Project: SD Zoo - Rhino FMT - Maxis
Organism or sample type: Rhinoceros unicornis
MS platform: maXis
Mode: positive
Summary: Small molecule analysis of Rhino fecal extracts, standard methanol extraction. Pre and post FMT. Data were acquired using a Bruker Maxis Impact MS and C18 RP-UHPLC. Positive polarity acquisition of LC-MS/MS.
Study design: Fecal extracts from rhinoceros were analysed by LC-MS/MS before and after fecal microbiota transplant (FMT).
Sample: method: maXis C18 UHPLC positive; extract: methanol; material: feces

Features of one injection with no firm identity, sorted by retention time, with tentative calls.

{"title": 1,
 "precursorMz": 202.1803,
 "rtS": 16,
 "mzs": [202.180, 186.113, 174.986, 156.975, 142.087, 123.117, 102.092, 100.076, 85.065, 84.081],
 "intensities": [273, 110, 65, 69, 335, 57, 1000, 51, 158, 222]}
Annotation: [M+H]+ of C11H23NO2; best candidate, uncertain: 4-Hydroxy-1-(2-hydroxyethyl)-2,2,6,6-tetramethylpiperidine, CC1(C)CC(O)CC(C)(C)N1CCO. Confidence 0.51.
Possible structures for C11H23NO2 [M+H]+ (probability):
  4-Hydroxy-1-(2-hydroxyethyl)-2,2,6,6-tetramethylpiperidine, CC1(C)CC(O)CC(C)(C)N1CCO (51%)
  1-(2-hydroxyethyl)-2,2,5,5-tetramethylpiperidin-4-ol, CC1(C)CN(CCO)C(C)(C)CC1O (3%)
  other (46%)
Annotated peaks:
  84.081 C5H10N+
  85.065 C5H9O+
  100.076 C5H10NO+
  102.092 C5H12NO+
  123.117 C9H15+
  202.180 C11H24NO2+ precursor

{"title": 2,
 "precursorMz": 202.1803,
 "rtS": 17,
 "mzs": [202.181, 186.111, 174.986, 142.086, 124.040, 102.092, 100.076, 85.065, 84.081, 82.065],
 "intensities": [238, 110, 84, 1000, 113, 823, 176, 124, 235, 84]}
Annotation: Composition C11H24NO2+; not identified further. Confidence 0.99.
Annotated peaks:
  82.065 C5H8N+
  84.081 C5H10N+
  85.065 C5H9O+
  100.076 C5H10NO+
  102.092 C5H12NO+
  202.181 C11H24NO2+ precursor

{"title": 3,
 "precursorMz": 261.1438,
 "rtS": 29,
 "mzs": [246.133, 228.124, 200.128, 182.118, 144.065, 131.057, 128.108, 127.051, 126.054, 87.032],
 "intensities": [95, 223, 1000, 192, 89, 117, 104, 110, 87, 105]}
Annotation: Best ion formula, uncertain: C11H21N2O5+. Confidence 0.86.
Annotated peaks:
  126.054 C6H8NO2+
  127.051 C5H7N2O2+
  128.108 C7H14NO+
  144.065 C6H10NO3+
  182.118 C10H16NO2+
  200.128 C10H18NO3+

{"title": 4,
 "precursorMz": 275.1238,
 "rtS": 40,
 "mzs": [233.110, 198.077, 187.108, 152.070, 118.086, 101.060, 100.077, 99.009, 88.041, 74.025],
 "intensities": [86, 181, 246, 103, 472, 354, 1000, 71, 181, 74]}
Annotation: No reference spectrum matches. Ranked ion formulas (unconfirmed): C11H19N2O6+, score 0.64. Top candidate: [M+H]+ of C11H18N2O6. Under C11H19N2O6+: peaks explained: 198.077 C9H12NO4+, 187.108 C8H15N2O3+, 152.070 C8H10NO2+, 118.086 C5H12NO2+, 101.060 C5H9O2+, 100.077 C5H10NO+, 99.009 C4H3O3+, 88.041 C3H6NO2+, 74.025 C2H4NO2+.

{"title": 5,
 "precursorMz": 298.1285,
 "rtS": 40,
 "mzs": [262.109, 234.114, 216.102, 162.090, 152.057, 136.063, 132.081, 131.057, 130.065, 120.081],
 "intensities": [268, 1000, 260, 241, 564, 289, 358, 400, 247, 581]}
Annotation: C14H20NO6+; most likely C14H19NO6 as [M+H]+. No structure assigned. This scan alone may not settle the call. Confidence 0.88.
Possible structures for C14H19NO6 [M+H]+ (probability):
  O=C(O)C(Cc1ccccc1)NCC1(O)OCC(O)C1O (23%)
  O=CC(NC(Cc1ccccc1)C(=O)O)C(O)C(O)CO (in silico) (4%)
  other (73%)
Annotated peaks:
  120.081 C8H10N+
  130.065 C9H8N+
  132.081 C9H10N+
  216.102 C13H14NO2+
  234.114 C13H16NO3+
  262.109 C14H16NO4+

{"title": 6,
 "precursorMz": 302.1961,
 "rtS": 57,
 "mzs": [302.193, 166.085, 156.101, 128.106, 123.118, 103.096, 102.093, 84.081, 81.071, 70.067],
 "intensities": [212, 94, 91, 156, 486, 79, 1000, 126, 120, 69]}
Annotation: [M+H]+ of C15H27NO5; best candidate, uncertain: CC1(C)CC(OC(=O)CCC(=O)O)CC(C)(C)N1CCO. Confidence 0.62.
Possible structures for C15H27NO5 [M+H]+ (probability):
  CC1(C)CC(OC(=O)CCC(=O)O)CC(C)(C)N1CCO (62%)
  CC1(C)CC(O)CC(C)(C)N1CCOC(=O)CCC(=O)O (5%)
  CCON1C(C)(C)CC(OC(=O)CCC(=O)O)CC1(C)C (4%)
  CC(O)N1C(C)(C)CC(OC(=O)CCC(=O)O)CC1(C)C (3%)
  other (26%)
Annotated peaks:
  81.071 C6H9+
  84.081 C5H10N+
  102.093 C5H12NO+
  123.118 C9H15+
  128.106 C7H14NO+

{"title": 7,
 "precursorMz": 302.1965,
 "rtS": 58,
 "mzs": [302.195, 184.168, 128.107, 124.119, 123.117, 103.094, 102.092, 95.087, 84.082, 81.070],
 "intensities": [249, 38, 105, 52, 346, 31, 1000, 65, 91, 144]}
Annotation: [M+H]+ of C15H27NO5; best candidate, uncertain: CC1(C)CC(OC(=O)CCC(=O)O)CC(C)(C)N1CCO. Confidence 0.65.
Possible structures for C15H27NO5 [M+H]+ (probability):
  CC1(C)CC(OC(=O)CCC(=O)O)CC(C)(C)N1CCO (65%)
  CC1(C)CC(O)CC(C)(C)N1CCOC(=O)CCC(=O)O (5%)
  CCON1C(C)(C)CC(OC(=O)CCC(=O)O)CC1(C)C (4%)
  CC(O)N1C(C)(C)CC(OC(=O)CCC(=O)O)CC1(C)C (3%)
  other (23%)
Annotated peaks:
  81.070 C6H9+
  84.082 C5H10N+
  102.092 C5H12NO+
  123.117 C9H15+
  128.107 C7H14NO+
  302.195 C15H28NO5+ precursor

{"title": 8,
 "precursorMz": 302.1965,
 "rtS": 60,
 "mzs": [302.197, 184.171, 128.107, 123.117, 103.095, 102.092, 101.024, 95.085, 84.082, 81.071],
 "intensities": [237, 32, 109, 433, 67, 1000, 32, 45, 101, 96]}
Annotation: [M+H]+ of C15H27NO5; best candidate, uncertain: CC1(C)CC(OC(=O)CCC(=O)O)CC(C)(C)N1CCO. Confidence 0.65.
Possible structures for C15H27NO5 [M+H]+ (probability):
  CC1(C)CC(OC(=O)CCC(=O)O)CC(C)(C)N1CCO (65%)
  CC1(C)CC(O)CC(C)(C)N1CCOC(=O)CCC(=O)O (5%)
  CCON1C(C)(C)CC(OC(=O)CCC(=O)O)CC1(C)C (4%)
  CC(O)N1C(C)(C)CC(OC(=O)CCC(=O)O)CC1(C)C (3%)
  other (23%)
Annotated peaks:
  81.071 C6H9+
  84.082 C5H10N+
  95.085 C7H11+
  102.092 C5H12NO+
  123.117 C9H15+
  128.107 C7H14NO+
  302.197 C15H28NO5+ precursor

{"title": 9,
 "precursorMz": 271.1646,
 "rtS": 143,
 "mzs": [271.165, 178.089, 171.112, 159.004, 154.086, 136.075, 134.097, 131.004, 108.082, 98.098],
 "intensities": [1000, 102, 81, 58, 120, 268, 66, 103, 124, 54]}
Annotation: C13H23N2O4+; most likely C13H22N2O4 as [M+H]+. No structure assigned. This scan alone may not settle the call. Confidence 0.72.
Annotated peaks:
  98.098 C6H12N+
  108.082 C7H10N+
  134.097 C9H12N+
  136.075 C8H10NO+
  154.086 C8H12NO2+
  171.112 C8H15N2O2+
  271.165 C13H23N2O4+ precursor

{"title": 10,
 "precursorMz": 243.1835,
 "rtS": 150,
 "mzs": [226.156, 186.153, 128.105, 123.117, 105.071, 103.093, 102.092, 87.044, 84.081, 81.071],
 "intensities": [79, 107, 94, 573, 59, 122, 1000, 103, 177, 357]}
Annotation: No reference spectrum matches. Ranked ion formulas (unconfirmed): C11H23N4O2+, score 0.67. Top candidate: [M+H]+ of C11H22N4O2. Under C11H23N4O2+: fragment formulas: 226.156 C11H20N3O2+, 123.117 C9H15+, 105.071 C8H9+, 102.092 C5H12NO+, 87.044 C4H7O2+, 84.081 C5H10N+, 81.071 C6H9+.

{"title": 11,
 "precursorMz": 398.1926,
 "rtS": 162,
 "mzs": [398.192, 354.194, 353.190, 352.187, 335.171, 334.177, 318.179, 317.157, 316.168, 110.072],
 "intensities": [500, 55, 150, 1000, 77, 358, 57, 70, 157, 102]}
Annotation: Best ion formula, uncertain: C18H28N3O7+. Confidence 0.64.
Annotated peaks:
  110.072 C5H8N3+
  316.168 C17H22N3O3+
  334.177 C17H24N3O4+
  352.187 C17H26N3O5+
  398.192 C18H28N3O7+ precursor

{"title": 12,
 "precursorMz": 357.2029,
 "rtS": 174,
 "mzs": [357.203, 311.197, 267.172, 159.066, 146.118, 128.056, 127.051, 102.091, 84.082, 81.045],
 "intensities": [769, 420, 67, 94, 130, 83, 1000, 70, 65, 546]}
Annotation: Best ion formula, uncertain: C17H29N2O6+. Confidence 0.65.
Annotated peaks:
  81.045 C4H5N2+
  84.082 C5H10N+
  102.091 C5H12NO+
  127.051 C5H7N2O2+
  146.118 C7H16NO2+
  159.066 C7H11O4+
  267.172 C14H23N2O3+
  311.197 C16H27N2O4+
  357.203 C17H29N2O6+ precursor

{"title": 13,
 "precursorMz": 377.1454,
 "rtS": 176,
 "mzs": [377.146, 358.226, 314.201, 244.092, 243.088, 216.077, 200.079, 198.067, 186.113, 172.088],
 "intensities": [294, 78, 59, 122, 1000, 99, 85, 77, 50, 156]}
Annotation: Likely Riboflavin, Cc1cc2nc3c(=O)[nH]c(=O)nc-3n(CC(O)C(O)C(O)CO)c2cc1C (C17H20N4O6, [M+H]+). Confidence 0.87.
Possible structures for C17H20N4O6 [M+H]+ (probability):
  Riboflavin, Cc1cc2nc3c(=O)[nH]c(=O)nc-3n(CC(O)C(O)C(O)CO)c2cc1C (87%)
  other (13%)
Annotated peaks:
  172.088 C10H10N3+
  186.113 C9H16NO3+
  198.067 C11H8N3O+
  216.077 C11H10N3O2+
  377.146 C17H21N4O6+ precursor

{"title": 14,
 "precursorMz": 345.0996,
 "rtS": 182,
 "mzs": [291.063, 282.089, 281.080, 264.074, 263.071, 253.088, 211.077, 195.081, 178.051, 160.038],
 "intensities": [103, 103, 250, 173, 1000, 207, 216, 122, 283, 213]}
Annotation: Best ion formula, uncertain: C18H17O7+. Confidence 0.54.
Annotated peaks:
  195.081 C14H11O+
  211.077 C14H11O2+
  253.088 C16H13O3+
  263.071 C17H11O3+
  281.080 C17H13O4+

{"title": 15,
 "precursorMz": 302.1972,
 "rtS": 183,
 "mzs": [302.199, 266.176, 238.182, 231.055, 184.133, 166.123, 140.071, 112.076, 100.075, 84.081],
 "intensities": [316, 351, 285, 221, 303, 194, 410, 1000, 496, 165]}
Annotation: C15H28NO5+; most likely C15H27NO5 as [M+H]+. No structure assigned. Confidence 0.77.
Annotated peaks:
  84.081 C5H10N+
  100.075 C5H10NO+
  112.076 C6H10NO+
  140.071 C7H10NO2+
  166.123 C10H16NO+
  184.133 C10H18NO2+
  238.182 C14H24NO2+
  266.176 C15H24NO3+
  302.199 C15H28NO5+ precursor

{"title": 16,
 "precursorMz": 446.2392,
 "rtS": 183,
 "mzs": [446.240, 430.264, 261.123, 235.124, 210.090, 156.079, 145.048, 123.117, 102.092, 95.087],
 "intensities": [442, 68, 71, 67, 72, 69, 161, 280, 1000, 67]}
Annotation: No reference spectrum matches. No confident formula. Small ions: 123.117 C9H15+, 95.087 C7H11+.

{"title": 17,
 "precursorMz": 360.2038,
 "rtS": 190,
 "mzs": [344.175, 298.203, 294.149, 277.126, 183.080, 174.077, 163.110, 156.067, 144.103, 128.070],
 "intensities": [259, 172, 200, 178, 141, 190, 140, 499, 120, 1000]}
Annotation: C17H30NO7+; most likely C17H29NO7 as [M+H]+. No structure assigned. This scan alone may not settle the call. Confidence 0.83.
Annotated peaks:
  128.070 C6H10NO2+
  144.103 C7H14NO2+
  156.067 C7H10NO3+
  174.077 C7H12NO4+
  183.080 C13H11O+
  298.203 C16H28NO4+

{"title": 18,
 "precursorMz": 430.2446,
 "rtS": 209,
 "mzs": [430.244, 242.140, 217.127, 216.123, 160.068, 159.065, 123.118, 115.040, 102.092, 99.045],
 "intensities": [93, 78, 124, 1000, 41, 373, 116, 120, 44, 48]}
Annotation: Likely COC(=O)CCC(=O)OCCN1C(C)(C)CC(OC(=O)CCC(=O)OC)CC1(C)C (C21H35NO8, [M+H]+). Likely class: Carboxylic acids and derivatives. Confidence 0.78.
Possible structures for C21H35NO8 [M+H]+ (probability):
  COC(=O)CCC(=O)OCCN1C(C)(C)CC(OC(=O)CCC(=O)OC)CC1(C)C (78%)
  other (22%)
Annotated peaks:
  99.045 C5H7O2+
  102.092 C5H12NO+
  115.040 C5H7O3+ (piece *C(=O)CCC(=O)OC)
  123.118 C9H15+
  159.065 C7H11O4+ (piece *CCOC(=O)CCC(=O)OC)
  216.123 C10H18NO4+
  242.140 C12H20NO4+
  430.244 C21H36NO8+ precursor

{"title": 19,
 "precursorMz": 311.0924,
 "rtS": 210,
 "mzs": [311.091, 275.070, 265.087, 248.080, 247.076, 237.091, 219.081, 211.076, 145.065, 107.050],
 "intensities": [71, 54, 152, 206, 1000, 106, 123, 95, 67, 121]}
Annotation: C18H15O5+; most likely C18H14O5 as [M+H]+. No structure assigned. Confidence 0.88.
Annotated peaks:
  107.050 C7H7O+
  145.065 C10H9O+
  211.076 C14H11O2+
  219.081 C16H11O+
  237.091 C16H13O2+
  247.076 C17H11O2+
  265.087 C17H13O3+
  275.070 C18H11O3+
  311.091 C18H15O5+ precursor

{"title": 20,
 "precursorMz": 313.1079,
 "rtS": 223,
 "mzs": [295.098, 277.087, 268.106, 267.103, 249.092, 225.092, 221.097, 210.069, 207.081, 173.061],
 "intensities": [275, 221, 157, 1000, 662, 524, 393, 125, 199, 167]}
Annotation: C18H17O5+; most likely C18H16O5 as [M+H]+. No structure assigned. Confidence 0.90.
Annotated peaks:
  173.061 C11H9O2+
  207.081 C15H11O+
  221.097 C16H13O+
  225.092 C15H13O2+
  249.092 C17H13O2+
  267.103 C17H15O3+
  277.087 C18H13O3+
  295.098 C18H15O4+

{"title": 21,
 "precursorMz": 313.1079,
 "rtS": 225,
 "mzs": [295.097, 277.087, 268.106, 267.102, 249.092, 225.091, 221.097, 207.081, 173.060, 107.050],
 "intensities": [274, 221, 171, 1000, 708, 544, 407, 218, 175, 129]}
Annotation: C18H17O5+; most likely C18H16O5 as [M+H]+. No structure assigned. Confidence 0.90.
Annotated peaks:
  107.050 C7H7O+
  173.060 C11H9O2+
  207.081 C15H11O+
  221.097 C16H13O+
  225.091 C15H13O2+
  249.092 C17H13O2+
  267.102 C17H15O3+
  277.087 C18H13O3+
  295.097 C18H15O4+

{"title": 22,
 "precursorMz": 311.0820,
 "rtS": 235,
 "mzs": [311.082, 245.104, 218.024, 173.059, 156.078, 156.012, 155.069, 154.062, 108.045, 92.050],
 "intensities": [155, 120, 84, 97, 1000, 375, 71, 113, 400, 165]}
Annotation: Likely Sulfadimethoxine, COc1cc(NS(=O)(=O)c2ccc(N)cc2)nc(OC)n1 (C12H14N4O4S, [M+H]+). Confidence 0.79.
Possible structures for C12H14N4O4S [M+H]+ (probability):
  Sulfadimethoxine, COc1cc(NS(=O)(=O)c2ccc(N)cc2)nc(OC)n1 (79%)
  sulphamoprine, COc1cc(OC)nc(NS(=O)(=O)c2ccc(N)cc2)n1 (9%)
  Sulfadoxine, COc1ncnc(NS(=O)(=O)c2ccc(N)cc2)c1OC (5%)
  other (7%)
Annotated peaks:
  92.050 C6H6N+ (piece *c1ccc(N)cc1)
  108.045 C6H6NO+
  154.062 C6H8N3O2+ (piece *Nc1cc(OC)nc(OC)n1)
  156.012 C6H6NO2S+ (piece *S(=O)(=O)c1ccc(N)cc1)
  156.078 C6H10N3O2+ (piece *Nc1cc(OC)nc(OC)n1)
  218.024 C6H8N3O4S+ (piece *S(=O)(=O)Nc1cc(OC)nc(OC)n1)
  245.104 C12H13N4O2+
  311.082 C12H15N4O4S+ precursor

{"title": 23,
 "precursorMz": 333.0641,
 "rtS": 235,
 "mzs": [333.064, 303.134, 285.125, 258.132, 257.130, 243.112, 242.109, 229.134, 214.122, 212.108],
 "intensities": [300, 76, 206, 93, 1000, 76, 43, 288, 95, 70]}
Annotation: Composition C12H14N4NaO4S+; not identified further. This ion alone may not settle the call. Much of the strong signal is not assigned to this ion.

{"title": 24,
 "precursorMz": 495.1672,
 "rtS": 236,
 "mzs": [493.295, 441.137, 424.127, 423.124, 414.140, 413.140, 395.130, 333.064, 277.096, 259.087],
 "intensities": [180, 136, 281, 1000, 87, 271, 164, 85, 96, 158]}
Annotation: Best ion formula, uncertain: C27H27O9+. Confidence 0.52.
Annotated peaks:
  333.064 C16H13O8+
  395.130 C26H19O4+
  413.140 C26H21O5+
  423.124 C27H19O5+
  441.137 C27H21O6+

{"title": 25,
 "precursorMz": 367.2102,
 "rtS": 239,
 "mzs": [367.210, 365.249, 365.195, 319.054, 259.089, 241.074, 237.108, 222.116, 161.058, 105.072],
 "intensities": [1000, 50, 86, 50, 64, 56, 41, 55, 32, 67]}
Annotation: Best ion formula, uncertain: C18H32NaO6+. This scan alone may not settle the call.

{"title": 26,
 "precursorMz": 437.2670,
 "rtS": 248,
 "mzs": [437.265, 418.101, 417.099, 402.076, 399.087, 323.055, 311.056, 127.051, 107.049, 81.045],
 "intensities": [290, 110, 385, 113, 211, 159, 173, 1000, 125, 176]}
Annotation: Best ion formula, uncertain: C23H37N2O6+. This scan alone may not settle the call. Confidence 0.88.
Annotated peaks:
  81.045 C4H5N2+
  107.049 C7H7O+
  127.051 C5H7N2O2+
  437.265 C23H37N2O6+ precursor

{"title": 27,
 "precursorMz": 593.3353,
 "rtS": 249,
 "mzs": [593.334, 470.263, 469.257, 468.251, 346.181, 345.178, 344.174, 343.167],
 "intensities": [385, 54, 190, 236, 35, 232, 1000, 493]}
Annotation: C33H45N4O6+; most likely C33H44N4O6 as [M+H]+. No structure assigned. Confidence 0.73.
Possible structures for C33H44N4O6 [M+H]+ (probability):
  CCC1=C(C)C(Cc2[nH]c(C=C3N=C(CC4NC(=O)C(C)C4CC)C(C)=C3CCC(=O)O)c(CCC(=O)O)c2C)NC1=O (in silico) (16%)
  other (84%)
Annotated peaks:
  343.167 C19H23N2O4+
  468.251 C26H34N3O5+
  469.257 C28H37O6+
  470.263 C26H36N3O5+
  593.334 C33H45N4O6+ precursor

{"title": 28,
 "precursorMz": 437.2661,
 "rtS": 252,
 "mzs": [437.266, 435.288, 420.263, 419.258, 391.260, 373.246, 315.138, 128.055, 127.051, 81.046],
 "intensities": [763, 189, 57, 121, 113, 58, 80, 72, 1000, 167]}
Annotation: Best ion formula, uncertain: C23H37N2O6+. This scan alone may not settle the call. Confidence 0.77.
Annotated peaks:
  81.046 C4H5N2+
  127.051 C5H7N2O2+
  391.260 C22H35N2O4+
  419.258 C23H35N2O5+
  437.266 C23H37N2O6+ precursor

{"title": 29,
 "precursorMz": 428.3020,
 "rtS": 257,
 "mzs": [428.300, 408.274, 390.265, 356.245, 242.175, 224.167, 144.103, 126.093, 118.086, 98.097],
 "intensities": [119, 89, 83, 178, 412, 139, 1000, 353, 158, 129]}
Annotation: Best ion formula, uncertain: C23H42NO6+. Confidence 0.70.
Annotated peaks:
  98.097 C6H12N+
  118.086 C5H12NO2+
  126.093 C7H12NO+
  144.103 C7H14NO2+
  242.175 C13H24NO3+
  356.245 C19H34NO5+
  428.300 C23H42NO6+ precursor

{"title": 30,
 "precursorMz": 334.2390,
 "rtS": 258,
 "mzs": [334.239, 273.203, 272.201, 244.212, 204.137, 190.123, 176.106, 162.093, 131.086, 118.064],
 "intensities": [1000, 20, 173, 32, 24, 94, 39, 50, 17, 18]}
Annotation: C20H32NO3+; most likely C20H31NO3 as [M+H]+. No structure assigned. Confidence 0.82.
Annotated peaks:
  118.064 C8H8N+
  131.086 C10H11+
  162.093 C10H12NO+
  190.123 C12H16NO+
  204.137 C13H18NO+
  272.201 C18H26NO+
  334.239 C20H32NO3+ precursor

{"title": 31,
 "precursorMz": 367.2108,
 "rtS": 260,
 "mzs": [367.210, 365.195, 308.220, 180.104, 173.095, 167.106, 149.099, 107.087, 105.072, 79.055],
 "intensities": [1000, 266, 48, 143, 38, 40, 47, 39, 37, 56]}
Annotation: Best ion formula, uncertain: C18H32NaO6+. This scan alone may not settle the call.

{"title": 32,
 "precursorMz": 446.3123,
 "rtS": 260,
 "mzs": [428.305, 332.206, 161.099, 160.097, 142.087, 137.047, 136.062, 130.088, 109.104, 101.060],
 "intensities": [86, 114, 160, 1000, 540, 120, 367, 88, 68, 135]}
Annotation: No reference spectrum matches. Ranked ion formulas (unconfirmed): C23H44NO7+, score 0.86. Top candidate: [M+H]+ of C23H43NO7. Under C23H44NO7+: assigned ions: 428.305 C23H42NO6+, 332.206 C16H30NO6+, 160.097 C7H14NO3+, 142.087 C7H12NO2+, 136.062 C4H10NO4+, 130.088 C6H12NO2+, 101.060 C5H9O2+.

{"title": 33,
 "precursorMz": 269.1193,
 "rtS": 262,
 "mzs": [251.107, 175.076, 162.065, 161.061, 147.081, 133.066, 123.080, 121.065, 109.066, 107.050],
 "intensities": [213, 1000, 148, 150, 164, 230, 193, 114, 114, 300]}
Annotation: Best ion formula, uncertain: C17H17O3+. Confidence 0.66.
Possible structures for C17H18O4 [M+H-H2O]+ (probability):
  Diphenolic acid, CC(CCC(=O)O)(c1ccc(O)cc1)c1ccc(O)cc1 (10%)
  other (90%)
Annotated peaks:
  107.050 C7H7O+
  109.066 C7H9O+
  121.065 C8H9O+
  123.080 C8H11O+
  133.066 C9H9O+
  147.081 C10H11O+
  161.061 C10H9O2+
  175.076 C11H11O2+
  251.107 C17H15O2+

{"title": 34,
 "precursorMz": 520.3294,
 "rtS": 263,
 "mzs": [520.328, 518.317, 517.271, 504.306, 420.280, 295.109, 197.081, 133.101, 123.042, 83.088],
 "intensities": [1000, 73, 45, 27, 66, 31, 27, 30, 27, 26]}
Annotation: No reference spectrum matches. No confident formula. Small ions: 133.101 C10H13+.
